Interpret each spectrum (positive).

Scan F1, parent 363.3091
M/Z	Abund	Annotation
57.070	33	C4H9+
59.049	6	C3H7O+
69.070	4
71.085	33	C5H11+
73.065	4
74.096	26
85.101	22	C6H13+
89.059	100
95.085	4
107.070	6	C4H11O3+
133.086	31
151.096	28	C6H15O4+
195.122	9	C8H19O5+ (C12H24 lost)
319.283	4	C18H39O4+ (C2H4O lost)
Annotation: [M+H]+ of C20H42O5; a weak lead is 2-[2-[2-[2-(5-methylundecoxy)ethoxy]ethoxy]ethoxy]ethanol, CCCCCCC(C)CCCCOCCOCCOCCOCCO or something close to it. (p = 0.52). RT 1528 s.
Chance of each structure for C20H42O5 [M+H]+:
3,6,9,12-Tetraoxatetracosan-1-ol, CCCCCCCCCCCCOCCOCCOCCOCCO (0.30)
2-[2-[2-[2-(3-methylundecoxy)ethoxy]ethoxy]ethoxy]ethanol, CCCCCCCCC(C)CCOCCOCCOCCOCCO (0.07)
2-[2-[2-[2-(5-methylundecoxy)ethoxy]ethoxy]ethoxy]ethanol, CCCCCCC(C)CCCCOCCOCCOCCOCCO (0.06)
2-[2-[2-[2-(4-methylundecoxy)ethoxy]ethoxy]ethoxy]ethanol, CCCCCCCC(C)CCCOCCOCCOCCOCCO (0.03)
something else (0.54)

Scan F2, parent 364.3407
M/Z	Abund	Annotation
57.070	32	C4H9+
59.049	14	C3H7O+
71.085	26	C5H11+
74.096	46
85.101	20	C6H13+
87.044	39	C4H7O2+
89.059	100
90.063	4
99.116	5	C7H15+
101.059	7	C5H9O2+
107.070	8	C4H11O3+
133.085	36
151.096	58	C6H15O4+
319.283	7	C18H39O4+ (C2H7N lost)
Annotation: Best ion formula, uncertain: C20H46NO4+. (p = 0.83). RT 1536 s.

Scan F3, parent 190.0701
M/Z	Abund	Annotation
59.049	24	C3H7O+ (C4H5NO4 lost)
73.028	100	C3H5O2+ (C4H7NO3 lost)
73.065	11	C4H9O+ (C3H3NO4 lost)
117.958	5
118.966	18
133.101	7
135.945	9
144.065	73	C6H10NO3+ (CH2O2 lost)
145.953	6
153.955	5
162.956	28
167.055	8
179.982	7
180.966	12
Annotation: Ion C7H12NO5+, likely [M+H]+ of C7H11NO5; structure open. (p = 0.88). RT 1534 s.

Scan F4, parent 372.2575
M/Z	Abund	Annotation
57.070	4
60.044	17	C2H6NO+
81.070	6	C6H9+
88.039	8	C3H6NO2+
95.085	11	C7H11+
106.049	100	C3H8NO3+
109.101	9	C8H13+
123.116	4
233.189	4
251.200	17
329.176	13
338.232	7
347.187	8
356.242	15
Annotation: Best ion formula, uncertain: C16H38NO8+. Another ion of the same compound would help confirm this. (p = 0.75). RT 1522 s.

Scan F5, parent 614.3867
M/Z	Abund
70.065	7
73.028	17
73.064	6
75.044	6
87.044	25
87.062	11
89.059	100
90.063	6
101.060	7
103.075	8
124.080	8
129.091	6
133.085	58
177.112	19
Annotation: Fragments with one fitting formula: 133.085 C6H13O3+, 129.091 C7H13O2+, 103.075 C5H11O2+, 101.060 C5H9O2+, 89.059 C4H9O2+, 87.044 C4H7O2+, 75.044 C3H7O2+, 73.064 C4H9O+, 73.028 C3H5O2+, 70.065 C4H8N+. Formula candidates: C32H56NO10+, score 0.24. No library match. RT 1532 s.

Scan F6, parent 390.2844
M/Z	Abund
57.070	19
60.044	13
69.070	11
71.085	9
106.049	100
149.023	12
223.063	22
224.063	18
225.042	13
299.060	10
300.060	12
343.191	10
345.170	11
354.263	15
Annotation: Mass differences fit 2 H2O to 354.263. Fragments with one fitting formula: 106.049 C3H8NO3+, 71.085 C5H11+, 69.070 C5H9+, 60.044 C2H6NO+, 57.070 C4H9+. Formula candidates: C20H40NO6+, score 0.18. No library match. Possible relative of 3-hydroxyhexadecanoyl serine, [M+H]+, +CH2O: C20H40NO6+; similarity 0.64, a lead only. RT 1511 s.

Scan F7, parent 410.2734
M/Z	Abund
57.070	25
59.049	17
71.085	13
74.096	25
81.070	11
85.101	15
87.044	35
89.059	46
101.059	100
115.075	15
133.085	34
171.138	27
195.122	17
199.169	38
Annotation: Formula candidates: C19H40NO8+, score 0.79. If C19H40NO8+: peaks explained: 199.169 C12H23O2+, 195.122 C8H19O5+, 171.138 C10H19O2+, 133.085 C6H13O3+, 115.075 C6H11O2+, 101.059 C5H9O2+, 89.059 C4H9O2+, 87.044 C4H7O2+, 85.101 C6H13+, 81.070 C6H9+, 71.085 C5H11+, 59.049 C3H7O+, 57.070 C4H9+. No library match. RT 1541 s.

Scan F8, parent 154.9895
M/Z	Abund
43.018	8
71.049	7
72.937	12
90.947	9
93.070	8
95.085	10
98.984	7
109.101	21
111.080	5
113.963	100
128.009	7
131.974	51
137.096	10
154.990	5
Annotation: Probably not a sample metabolite as such: iron adduct ion, FeC4H7N2O+. (p = 0.92). RT 1539 s.

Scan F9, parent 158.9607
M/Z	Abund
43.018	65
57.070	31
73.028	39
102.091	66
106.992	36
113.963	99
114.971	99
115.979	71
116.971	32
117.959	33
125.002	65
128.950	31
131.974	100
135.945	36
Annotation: Probably not a sample metabolite as such: iron adduct ion, FeC3H5NO3+. (p = 0.96). RT 1507 s.

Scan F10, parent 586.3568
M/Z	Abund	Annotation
87.044	5	C4H7O2+
89.059	5	C4H9O2+
99.080	10	C6H11O+
101.096	6	C6H13O+
115.075	15	C6H11O2+
117.091	100	C6H13O2+
157.122	5	C9H17O2+
175.132	28	C9H19O3+
233.174	7	C12H25O4+
Annotation: Best ion formula, uncertain: C30H52NO10+. (p = 0.56). RT 1512 s.

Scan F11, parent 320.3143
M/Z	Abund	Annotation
57.070	42	C4H9+
58.073	4
59.049	10	C3H7O+
71.085	32	C5H11+
72.089	4
85.101	22	C6H13+
89.059	100
90.063	9
101.059	5	C5H9O2+
107.070	7	C4H11O3+
133.085	14
151.096	17
171.137	11	C10H19O2+ (C8H23NO lost)
Annotation: Best ion formula, uncertain: C18H42NO3+. (p = 0.70). RT 1541 s.
Chance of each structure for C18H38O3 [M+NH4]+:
2-(2-tetradecoxyethoxy)ethanol, CCCCCCCCCCCCCCOCCOCCO (0.23)
something else (0.77)

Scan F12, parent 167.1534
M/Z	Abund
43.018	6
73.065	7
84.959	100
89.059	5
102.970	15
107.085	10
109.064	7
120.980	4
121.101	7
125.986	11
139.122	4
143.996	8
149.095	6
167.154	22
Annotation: Best ion formula, uncertain: C10H19N2+. This spectrum alone may not be enough to confirm it. Some main peaks are unassigned, so the spectrum may be mixed. RT 1538 s.

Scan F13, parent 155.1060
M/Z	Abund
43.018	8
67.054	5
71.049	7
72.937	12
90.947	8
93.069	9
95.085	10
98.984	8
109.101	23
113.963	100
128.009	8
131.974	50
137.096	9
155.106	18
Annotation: Ion C9H15O2+, likely [M+H]+ of C9H14O2; structure open. Some main peaks are unassigned, so the spectrum may be mixed. RT 1507 s.

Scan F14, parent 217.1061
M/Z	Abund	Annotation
57.070	17	C4H9+ (C6H8O5 lost)
89.059	20	C4H9O2+ (C6H8O3 lost)
90.055	18
101.059	17	C5H9O2+ (C5H8O3 lost)
105.069	18	C8H9+ (C2H8O5 lost)
111.044	47	C6H7O2+ (C4H10O3 lost)
143.085	17
155.070	78	C8H11O3+ (C2H6O2 lost)
157.101	20
159.116	19
170.153	62
173.080	100	C8H13O4+ (C2H4O lost)
199.148	46
217.106	90	C10H17O5+ (precursor)
Annotation: Best ion formula, uncertain: C10H17O5+. (p = 0.57). RT 1516 s.

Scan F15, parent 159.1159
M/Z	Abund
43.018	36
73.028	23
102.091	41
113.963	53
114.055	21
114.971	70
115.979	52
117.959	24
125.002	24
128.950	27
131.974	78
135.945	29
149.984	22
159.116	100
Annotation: Best ion formula, uncertain: C12H15+. Another ion of the same compound would help confirm this. Some main peaks are unassigned, so the spectrum may be mixed. RT 1510 s.

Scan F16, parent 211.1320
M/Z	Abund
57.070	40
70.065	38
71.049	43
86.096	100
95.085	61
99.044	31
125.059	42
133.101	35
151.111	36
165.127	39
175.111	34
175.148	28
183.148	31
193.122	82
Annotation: Mass differences fit H2O to 193.122, 2 H2O to 175.111, CH2O2 to 165.127, C2H4O2 to 151.111. Fragments with one fitting formula: 165.127 C11H17O+, 151.111 C10H15O+, 133.101 C10H13+, 125.059 C7H9O2+, 99.044 C5H7O2+, 95.085 C7H11+, 86.096 C5H12N+, 71.049 C4H7O+, 57.070 C4H9+. No formula scored well. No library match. RT 1533 s.

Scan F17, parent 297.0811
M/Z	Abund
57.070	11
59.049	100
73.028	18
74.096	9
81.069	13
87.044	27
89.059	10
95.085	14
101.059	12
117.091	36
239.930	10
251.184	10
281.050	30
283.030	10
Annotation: Fragments with one fitting formula: 101.059 C5H9O2+, 95.085 C7H11+, 89.059 C4H9O2+, 87.044 C4H7O2+, 81.069 C6H9+, 74.096 C4H12N+, 73.028 C3H5O2+, 59.049 C3H7O+, 57.070 C4H9+. No formula scored well. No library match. RT 1511 s.

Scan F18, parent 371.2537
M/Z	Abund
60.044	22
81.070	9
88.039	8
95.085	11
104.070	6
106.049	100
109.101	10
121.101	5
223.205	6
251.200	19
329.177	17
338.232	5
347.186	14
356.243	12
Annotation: Fragments with one fitting formula: 121.101 C9H13+, 109.101 C8H13+, 106.049 C3H8NO3+, 104.070 C4H10NO2+, 95.085 C7H11+, 88.039 C3H6NO2+, 81.070 C6H9+, 60.044 C2H6NO+. No formula scored well. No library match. RT 1519 s.

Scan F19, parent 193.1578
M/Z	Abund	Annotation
46.065	70
57.033	12	C3H5O+ (C10H16 lost)
57.070	15	C4H9+ (C9H12O lost)
59.049	100	C3H7O+ (C10H14 lost)
73.028	10
87.044	11
119.085	12	C9H11+ (C4H10O lost)
133.101	17	C10H13+ (C3H8O lost)
135.116	20	C10H15+ (C3H6O lost)
147.116	14	C11H15+ (C2H6O lost)
167.055	11
175.111	11
175.148	24	C13H19+ (H2O lost)
193.158	49	C13H21O+ (precursor)
Annotation: Ion C13H21O+, likely [M+H]+ of C13H20O; structure open. (p = 0.80). RT 1519 s.

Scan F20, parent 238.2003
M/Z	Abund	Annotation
57.070	12	C4H9+ (C7H19NO4 lost)
59.049	19	C3H7O+ (C8H21NO3 lost)
69.070	14	C5H9+ (C6H19NO4 lost)
73.028	44	C3H5O2+ (C8H23NO2 lost)
83.085	11	C6H11+ (C5H17NO4 lost)
87.044	9	C4H7O2+ (C7H21NO2 lost)
89.059	100	C4H9O2+ (C7H19NO2 lost)
95.085	11	C7H11+ (C4H17NO4 lost)
109.101	10	C8H13+ (C3H15NO4 lost)
133.085	53
177.112	9
195.122	67
203.179	9
221.153	10
Annotation: Best ion formula, uncertain: C11H28NO4+. This spectrum alone may not be enough to confirm it. (p = 0.69). RT 1541 s.

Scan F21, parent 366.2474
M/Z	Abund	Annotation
57.033	3
57.070	4	C4H9+
59.049	36	C3H7O+
69.070	3
73.028	16	C3H5O2+
74.096	5
87.044	26	C4H7O2+
89.059	4
95.085	4	C7H11+
101.059	100	C5H9O2+
102.063	4
109.101	3
117.091	8	C6H13O2+
120.065	7
Annotation: Ion C17H36NO7+, likely [M+NH4]+ of C17H32O7; structure open. (p = 0.79). RT 1541 s.

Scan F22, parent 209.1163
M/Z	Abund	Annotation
57.033	8	C3H5O+ (C9H12O2 lost)
59.049	34	C3H7O+ (C9H10O2 lost)
60.052	10
73.064	100	C4H9O+ (C8H8O2 lost)
74.068	57
89.059	13
107.085	9	C8H11+ (C4H6O3 lost)
121.101	8	C9H13+ (C3H4O3 lost)
133.101	12	C10H13+ (C2H4O3 lost)
149.096	9	C10H13O+ (C2H4O2 lost)
151.111	10	C10H15O+ (C2H2O2 lost)
191.106	13	C12H15O2+ (H2O lost)
191.142	15
209.117	12	C12H17O3+ (precursor)
Annotation: Ion C12H17O3+, likely [M+H]+ of C12H16O3; structure open. (p = 0.86). RT 1533 s.

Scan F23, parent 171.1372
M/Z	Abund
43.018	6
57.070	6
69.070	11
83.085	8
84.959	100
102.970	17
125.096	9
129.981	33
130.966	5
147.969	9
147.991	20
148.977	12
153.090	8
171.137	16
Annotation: Ion C10H19O2+, likely [M+H]+ of C10H18O2; structure open. Some main peaks are unassigned, so the spectrum may be mixed. RT 1510 s.

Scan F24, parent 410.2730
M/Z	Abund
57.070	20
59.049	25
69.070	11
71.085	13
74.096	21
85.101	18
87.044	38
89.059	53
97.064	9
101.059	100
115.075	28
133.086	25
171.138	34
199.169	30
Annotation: Formula candidates: C19H40NO8+, score 0.86. If C19H40NO8+: fragments: 199.169 C12H23O2+, 171.138 C10H19O2+, 133.086 C6H13O3+, 115.075 C6H11O2+, 101.059 C5H9O2+, 97.064 C6H9O+, 89.059 C4H9O2+, 87.044 C4H7O2+, 85.101 C6H13+, 71.085 C5H11+, 69.070 C5H9+, 59.049 C3H7O+, 57.070 C4H9+. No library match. RT 1510 s.

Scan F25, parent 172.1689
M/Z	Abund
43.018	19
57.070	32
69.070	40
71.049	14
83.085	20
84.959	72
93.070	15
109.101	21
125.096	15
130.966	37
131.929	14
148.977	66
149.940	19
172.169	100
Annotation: The ion is C10H22NO+. RT 1539 s.

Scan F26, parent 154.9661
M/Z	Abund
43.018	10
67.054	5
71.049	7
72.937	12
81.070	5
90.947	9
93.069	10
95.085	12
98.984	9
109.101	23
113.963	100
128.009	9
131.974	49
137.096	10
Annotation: Probably not a sample metabolite as such: iron adduct ion, FeC4H5NO2+. (p = 0.97). RT 1513 s.

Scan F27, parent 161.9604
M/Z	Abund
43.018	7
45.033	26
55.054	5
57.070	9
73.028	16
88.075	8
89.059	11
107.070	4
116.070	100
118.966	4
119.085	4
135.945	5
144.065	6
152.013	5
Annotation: No formula scored well. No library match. RT 1520 s.

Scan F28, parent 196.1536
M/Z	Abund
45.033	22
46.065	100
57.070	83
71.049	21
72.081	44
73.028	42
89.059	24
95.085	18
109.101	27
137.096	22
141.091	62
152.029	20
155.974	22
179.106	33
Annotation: Best ion formula, uncertain: C8H22NO4+. This spectrum alone may not be enough to confirm it. RT 1517 s.

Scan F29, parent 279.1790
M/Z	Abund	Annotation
57.033	8	C3H5O+
57.070	37	C4H9+
59.049	84	C3H7O+
71.085	15	C5H11+
74.096	20
81.070	9	C6H9+ (C7H18O6 lost)
85.101	12	C6H13+ (C7H14O6 lost)
87.044	89	C4H7O2+ (C9H20O4 lost)
89.059	13	C4H9O2+ (C9H18O4 lost)
101.059	24	C5H9O2+ (C8H18O4 lost)
107.070	20	C4H11O3+ (C9H16O3 lost)
109.101	10	C8H13+ (C5H14O6 lost)
117.091	8	C6H13O2+ (C7H14O4 lost)
149.023	100
Annotation: The ion is C13H27O6+. (p = 0.91). RT 1539 s.

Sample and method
Organism or sample type: Archangium primigenium
Instrument: Orbitrap Fusion
Run details: method: Orbitrap Fusion
Study: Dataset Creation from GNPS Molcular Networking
Tags: Archangium
Repository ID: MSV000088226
